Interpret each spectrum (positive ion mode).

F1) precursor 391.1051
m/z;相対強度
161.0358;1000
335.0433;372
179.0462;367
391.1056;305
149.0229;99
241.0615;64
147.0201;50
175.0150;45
Reads as metal adduct ion. Estimated probability 0.65. Eluted at 15.3 min.

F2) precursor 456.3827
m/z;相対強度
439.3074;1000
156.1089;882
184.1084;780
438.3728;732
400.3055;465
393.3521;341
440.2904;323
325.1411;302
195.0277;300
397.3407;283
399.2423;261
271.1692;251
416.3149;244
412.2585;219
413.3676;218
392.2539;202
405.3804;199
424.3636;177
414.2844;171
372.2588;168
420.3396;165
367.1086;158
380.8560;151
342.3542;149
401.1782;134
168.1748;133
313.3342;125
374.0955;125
Best ion formula, uncertain: C30H50NO2+. This scan alone may not settle the call. Some main peaks are unassigned, so the spectrum may be mixed. Eluted at 16.4 min.

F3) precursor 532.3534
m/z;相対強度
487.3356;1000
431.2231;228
Tentative formulas, best first: C30H50N3O3S+ (score 0.15, explains 87%); C38H46NO+ (score 0.12, explains 81%). Eluted at 16.5 min.

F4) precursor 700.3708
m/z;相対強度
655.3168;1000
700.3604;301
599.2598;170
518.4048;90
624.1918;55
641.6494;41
Tentative formulas, best first: C31H58NO16+ (score 0.11, explains 45%). Losses from the precursor: C2H7N to 655.3168. Eluted at 17.0 min.

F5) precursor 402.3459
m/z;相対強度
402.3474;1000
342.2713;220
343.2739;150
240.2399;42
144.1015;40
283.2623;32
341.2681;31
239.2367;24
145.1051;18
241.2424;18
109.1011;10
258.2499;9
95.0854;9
Losses from the precursor: C3H9N to 343.2739. By mass alone: 144.1015 C7H14NO2+. Eluted at 17.1 min.

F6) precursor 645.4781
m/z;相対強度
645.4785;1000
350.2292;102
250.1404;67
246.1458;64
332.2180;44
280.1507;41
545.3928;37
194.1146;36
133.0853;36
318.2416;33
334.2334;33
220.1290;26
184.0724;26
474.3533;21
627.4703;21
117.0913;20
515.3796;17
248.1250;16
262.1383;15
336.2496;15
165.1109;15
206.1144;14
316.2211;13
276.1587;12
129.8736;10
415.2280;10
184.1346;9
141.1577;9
Losses from the precursor: H2O to 627.4703. By mass alone: 117.0913 C6H13O2+. Eluted at 17.2 min.

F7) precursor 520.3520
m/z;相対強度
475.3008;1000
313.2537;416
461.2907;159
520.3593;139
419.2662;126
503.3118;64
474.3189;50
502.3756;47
Best ion formula, uncertain: C30H51NO4P+. This scan alone may not settle the call. Eluted at 18.5 min.

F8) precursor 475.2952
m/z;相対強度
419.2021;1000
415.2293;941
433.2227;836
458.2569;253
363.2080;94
Ion formula C28H44O4P+; adduct and structure open. This scan alone may not settle the call. Some main peaks are unassigned, so the spectrum may be mixed. Eluted at 19.1 min.

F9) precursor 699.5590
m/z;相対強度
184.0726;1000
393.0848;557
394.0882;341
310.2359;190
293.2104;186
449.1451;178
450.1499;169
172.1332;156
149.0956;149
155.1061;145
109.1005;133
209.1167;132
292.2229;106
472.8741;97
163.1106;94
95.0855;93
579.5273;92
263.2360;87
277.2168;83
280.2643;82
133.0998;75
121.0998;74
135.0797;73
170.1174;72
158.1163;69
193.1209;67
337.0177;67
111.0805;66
By mass alone: 172.1332 C9H18NO2+, 170.1174 C9H16NO2+, 111.0805 C7H11O+, 109.1005 C8H13+, 95.0855 C7H11+. Eluted at 20.0 min.

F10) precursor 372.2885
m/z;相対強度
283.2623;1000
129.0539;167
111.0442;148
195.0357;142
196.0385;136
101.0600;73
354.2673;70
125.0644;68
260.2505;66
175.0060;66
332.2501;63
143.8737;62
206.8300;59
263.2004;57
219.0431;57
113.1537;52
Tentative formulas, best first: C24H38NO2+ (score 0.74, explains 43%). Top candidate: [M+H]+ of C24H37NO2. If C24H38NO2+: peaks explained: 283.2623 C18H35O2+, 263.2004 C17H27O2+, 111.0442 C6H7O2+, 101.0600 C5H9O2+. Eluted at 20.1 min.

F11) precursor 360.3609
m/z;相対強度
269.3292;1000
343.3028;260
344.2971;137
Best ion formula, uncertain: C25H46N+. Eluted at 20.3 min.

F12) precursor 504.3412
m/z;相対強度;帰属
445.2673;1000;C21H43NaO6P+
104.1068;406;C5H14NO+
110.0597;225;C6H8NO+
504.3412;72;C24H52NNaO6P+ precursor
264.0623;45;
Best ion formula, uncertain: C24H52NNaO6P+. Likely class: Glycerophospholipids. Estimated probability 0.62. Eluted at 20.3 min.

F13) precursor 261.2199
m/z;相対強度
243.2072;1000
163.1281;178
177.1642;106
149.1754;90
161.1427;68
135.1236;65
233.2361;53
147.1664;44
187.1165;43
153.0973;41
Best ion formula, uncertain: C18H29O+. This ion alone may not settle the call. Eluted at 20.5 min.

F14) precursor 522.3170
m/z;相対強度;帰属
159.0647;1000;C7H11O4+
266.2835;314;C18H36N+
184.0728;289;C5H15NO4P+
364.2597;238;C18H39NO4P+
104.1067;99;C5H14NO+
Tentatively the lipid PE O-20:2;O (C25H48NO8P, [M+H]+). Estimated probability 0.87. Eluted at 20.7 min.

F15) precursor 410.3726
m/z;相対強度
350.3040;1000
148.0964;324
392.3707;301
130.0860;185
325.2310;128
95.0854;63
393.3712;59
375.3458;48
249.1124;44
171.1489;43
By mass alone: 148.0964 C6H14NO3+, 130.0860 C6H12NO2+, 95.0854 C7H11+. Eluted at 20.7 min.

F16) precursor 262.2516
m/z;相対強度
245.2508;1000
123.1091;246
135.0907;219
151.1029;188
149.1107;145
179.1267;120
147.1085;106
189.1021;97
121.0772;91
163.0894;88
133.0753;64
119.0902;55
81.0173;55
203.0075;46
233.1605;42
Best ion formula, uncertain: C18H32N+. This ion alone may not settle the call. Some main peaks are unassigned, so the spectrum may be mixed. Eluted at 21.6 min.

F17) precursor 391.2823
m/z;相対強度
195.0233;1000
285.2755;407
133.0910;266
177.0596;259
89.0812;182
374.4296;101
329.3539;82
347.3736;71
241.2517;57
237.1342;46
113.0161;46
Best ion formula, uncertain: C24H39O4+. Eluted at 24.0 min.

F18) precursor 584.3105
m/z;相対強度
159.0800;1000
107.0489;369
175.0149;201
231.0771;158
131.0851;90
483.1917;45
Tentative formulas, best first: C33H47NO6P+ (score 0.42, explains 100%). By mass alone: 131.0851 C10H11+, 107.0489 C7H7O+. Eluted at 24.1 min.

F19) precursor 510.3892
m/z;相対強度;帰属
104.1069;1000;C5H14NO+
510.3884;458;C26H57NO6P+ precursor
184.0730;217;C5H15NO4P+
124.9996;41;C2H6O4P+
Likely the lipid LPC O-18:0 (C26H56NO6P, [M+H]+). Estimated probability 0.75. Eluted at 25.2 min.

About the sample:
Organism or sample type: Mus musculus
MS platform: LTQ Orbitrap Velos
Preparation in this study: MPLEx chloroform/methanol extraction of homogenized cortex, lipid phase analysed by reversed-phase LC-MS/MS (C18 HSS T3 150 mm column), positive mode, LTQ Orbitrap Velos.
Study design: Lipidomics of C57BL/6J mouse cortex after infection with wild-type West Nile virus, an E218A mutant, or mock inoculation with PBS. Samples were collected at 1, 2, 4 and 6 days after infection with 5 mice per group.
Material: brain cortex
Time: 6 days
Extract: MPLEx chloroform/methanol, lipid phase
Strain: C57BL/6J
Method: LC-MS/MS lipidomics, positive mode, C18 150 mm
Treatment: wild-type West Nile virus
Dataset: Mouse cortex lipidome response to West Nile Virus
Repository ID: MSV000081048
